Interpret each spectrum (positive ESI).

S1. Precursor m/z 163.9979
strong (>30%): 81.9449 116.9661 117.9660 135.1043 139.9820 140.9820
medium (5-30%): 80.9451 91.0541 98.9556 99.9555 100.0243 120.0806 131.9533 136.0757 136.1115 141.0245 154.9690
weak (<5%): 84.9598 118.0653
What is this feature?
Likely inorganic or metal-containing ion. Estimated probability 0.80. Elutes at 2.0 min.

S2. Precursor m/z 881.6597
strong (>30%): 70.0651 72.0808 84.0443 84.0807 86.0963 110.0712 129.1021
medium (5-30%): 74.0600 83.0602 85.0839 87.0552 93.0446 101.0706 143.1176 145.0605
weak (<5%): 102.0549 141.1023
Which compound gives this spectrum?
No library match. Formula: undetermined. By mass alone: 145.0605 C5H9N2O3+, 143.1176 C7H15N2O+, 129.1021 C6H13N2O+, 110.0712 C5H8N3+, 101.0706 C4H9N2O+, 93.0446 C5H5N2+, 87.0552 C3H7N2O+, 86.0963 C5H12N+, 84.0807 C5H10N+, 84.0443 C4H6NO+, 83.0602 C4H7N2+, 74.0600 C3H8NO+, 72.0808 C4H10N+, 70.0651 C4H8N+. Elutes at 2.3 min.

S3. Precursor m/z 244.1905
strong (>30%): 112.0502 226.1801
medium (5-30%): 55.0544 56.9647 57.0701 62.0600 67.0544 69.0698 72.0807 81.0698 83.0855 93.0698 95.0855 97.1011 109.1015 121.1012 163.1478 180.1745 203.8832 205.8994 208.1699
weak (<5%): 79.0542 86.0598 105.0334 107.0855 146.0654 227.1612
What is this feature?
Likely formula C13H25NO3 ([M+H]+, ion C13H26NO3+). Estimated probability 0.80. Elutes at 1.5 min.
Peak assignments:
  m/z 55.0544 C4H7+
  m/z 57.0701 C4H9+
  m/z 62.0600 C2H8NO+
  m/z 67.0544 C5H7+
  m/z 69.0698 C5H9+
  m/z 72.0807 C4H10N+
  m/z 79.0542 C6H7+
  m/z 81.0698 C6H9+
  m/z 83.0855 C6H11+
  m/z 86.0598 C4H8NO+
  m/z 93.0698 C7H9+
  m/z 95.0855 C7H11+
  m/z 97.1011 C7H13+
  m/z 105.0334 C7H5O+
  m/z 107.0855 C8H11+
  m/z 109.1015 C8H13+
  m/z 121.1012 C9H13+
  m/z 163.1478 C12H19+
  m/z 180.1745 C12H22N+
  m/z 208.1699 C13H22NO+
  m/z 226.1801 C13H24NO2+

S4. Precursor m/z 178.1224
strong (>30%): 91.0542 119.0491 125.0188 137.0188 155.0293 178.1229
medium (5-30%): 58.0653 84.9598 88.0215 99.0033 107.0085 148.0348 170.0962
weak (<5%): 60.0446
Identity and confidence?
Tentative composition C11H16NO+. The call may need more than this one scan. Much of the strong signal is not assigned to this ion. Elutes at 2.3 min.

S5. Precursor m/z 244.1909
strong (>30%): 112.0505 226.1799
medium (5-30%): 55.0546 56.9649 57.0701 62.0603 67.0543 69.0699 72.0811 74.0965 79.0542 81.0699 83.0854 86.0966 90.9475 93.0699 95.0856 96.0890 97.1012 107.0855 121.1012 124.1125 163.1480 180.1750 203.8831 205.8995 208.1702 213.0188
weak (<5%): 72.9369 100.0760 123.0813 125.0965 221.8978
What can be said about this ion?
Likely formula C13H25NO3 ([M+H]+, ion C13H26NO3+). Estimated probability 0.80. Elutes at 0.6 min.
Peak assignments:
  m/z 55.0546 C4H7+
  m/z 57.0701 C4H9+
  m/z 62.0603 C2H8NO+
  m/z 67.0543 C5H7+
  m/z 69.0699 C5H9+
  m/z 72.0811 C4H10N+
  m/z 74.0965 C4H12N+
  m/z 79.0542 C6H7+
  m/z 81.0699 C6H9+
  m/z 83.0854 C6H11+
  m/z 86.0966 C5H12N+
  m/z 93.0699 C7H9+
  m/z 95.0856 C7H11+
  m/z 97.1012 C7H13+
  m/z 100.0760 C5H10NO+
  m/z 107.0855 C8H11+
  m/z 121.1012 C9H13+
  m/z 123.0813 C8H11O+
  m/z 124.1125 C8H14N+
  m/z 125.0965 C8H13O+
  m/z 163.1480 C12H19+
  m/z 180.1750 C12H22N+
  m/z 208.1702 C13H22NO+
  m/z 226.1799 C13H24NO2+

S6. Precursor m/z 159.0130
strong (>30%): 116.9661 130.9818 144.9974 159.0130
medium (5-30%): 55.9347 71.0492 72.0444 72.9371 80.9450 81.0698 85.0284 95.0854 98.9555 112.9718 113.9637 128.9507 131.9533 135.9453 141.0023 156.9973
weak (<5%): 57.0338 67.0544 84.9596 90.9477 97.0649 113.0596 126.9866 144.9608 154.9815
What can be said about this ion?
Likely inorganic or metal-containing ion. Estimated probability 0.80. Elutes at 0.3 min.

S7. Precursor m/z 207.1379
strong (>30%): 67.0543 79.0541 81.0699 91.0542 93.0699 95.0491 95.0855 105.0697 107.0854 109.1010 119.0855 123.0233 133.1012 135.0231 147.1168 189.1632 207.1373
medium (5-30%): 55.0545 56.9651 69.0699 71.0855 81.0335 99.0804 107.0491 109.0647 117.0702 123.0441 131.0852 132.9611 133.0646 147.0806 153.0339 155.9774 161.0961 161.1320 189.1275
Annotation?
Ion formula C13H19O2+; adduct and structure open. Estimated probability 0.99. Elutes at 0.6 min.
Peak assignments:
  m/z 55.0545 C4H7+
  m/z 67.0543 C5H7+
  m/z 69.0699 C5H9+
  m/z 71.0855 C5H11+
  m/z 79.0541 C6H7+
  m/z 81.0335 C5H5O+
  m/z 81.0699 C6H9+
  m/z 91.0542 C7H7+
  m/z 93.0699 C7H9+
  m/z 95.0491 C6H7O+
  m/z 95.0855 C7H11+
  m/z 99.0804 C6H11O+
  m/z 105.0697 C8H9+
  m/z 107.0491 C7H7O+
  m/z 107.0854 C8H11+
  m/z 109.0647 C7H9O+
  m/z 109.1010 C8H13+
  m/z 117.0702 C9H9+
  m/z 119.0855 C9H11+
  m/z 123.0441 C7H7O2+
  m/z 131.0852 C10H11+
  m/z 133.0646 C9H9O+
  m/z 133.1012 C10H13+
  m/z 147.0806 C10H11O+
  m/z 147.1168 C11H15+
  m/z 161.0961 C11H13O+
  m/z 161.1320 C12H17+
  m/z 189.1275 C13H17O+
  m/z 207.1373 C13H19O2+ precursor

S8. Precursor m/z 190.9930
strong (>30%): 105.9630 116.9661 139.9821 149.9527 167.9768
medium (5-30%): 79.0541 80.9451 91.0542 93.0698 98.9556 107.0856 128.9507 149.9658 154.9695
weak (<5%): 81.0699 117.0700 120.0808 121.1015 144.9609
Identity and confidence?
Likely inorganic or metal-containing ion. Estimated probability 0.80. Elutes at 0.6 min.

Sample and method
Instrument: Q Exactive
Run type: blank
Method: Q Exactive, positive mode, ddMS2
Project: Mice GIMap Oesophagus Positive
